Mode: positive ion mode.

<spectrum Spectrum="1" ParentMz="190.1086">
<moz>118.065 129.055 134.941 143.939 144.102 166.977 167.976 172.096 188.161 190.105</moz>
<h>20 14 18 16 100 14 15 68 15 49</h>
<assignment>"C8H8N+ (H8O4 lost)" "C6H9O3+ (C2H7NO lost)" "" "" "C7H14NO2+ (CH2O2 lost)" "" "" "C8H14NO3+ (H2O lost)" "" ""</assignment>
</spectrum>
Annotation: Tentative composition C8H16NO4+. Confidence 0.79. Elutes at 2.7 min.

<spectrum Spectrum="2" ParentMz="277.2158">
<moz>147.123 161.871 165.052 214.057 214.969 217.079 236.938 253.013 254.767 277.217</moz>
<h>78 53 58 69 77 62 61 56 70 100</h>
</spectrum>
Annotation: Tentative composition C16H30NaO2+. Another ion of the same compound would help confirm this. Some main peaks are unassigned, so the spectrum may be mixed. Elutes at 5.7 min.

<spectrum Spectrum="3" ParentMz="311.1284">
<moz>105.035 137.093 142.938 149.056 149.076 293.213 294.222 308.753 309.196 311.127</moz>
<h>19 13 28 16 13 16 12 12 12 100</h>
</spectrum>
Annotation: Tentative composition C19H19O4+. This spectrum alone may not be enough to confirm it. Some main peaks are unassigned, so the spectrum may be mixed. Elutes at 5.9 min.

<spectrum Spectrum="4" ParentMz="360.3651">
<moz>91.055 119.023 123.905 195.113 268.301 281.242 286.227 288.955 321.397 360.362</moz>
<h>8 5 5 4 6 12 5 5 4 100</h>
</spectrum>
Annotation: Tentative composition C25H46N+. This spectrum alone may not be enough to confirm it. Elutes at 7.1 min.

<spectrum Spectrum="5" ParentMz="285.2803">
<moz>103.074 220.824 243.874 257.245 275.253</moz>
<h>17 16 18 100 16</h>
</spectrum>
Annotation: Tentative composition C18H37O2+. Some main peaks are unassigned, so the spectrum may be mixed. Elutes at 9.2 min.

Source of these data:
Organism or sample type: Homo sapiens
Mass spectrometer: maXis
Sample metadata: material: skin swab; extract: ethanol-water (1:1); clinical group: healthy; method: electrospray ionization (positive), C18 reverse phase, maXis Impact
Data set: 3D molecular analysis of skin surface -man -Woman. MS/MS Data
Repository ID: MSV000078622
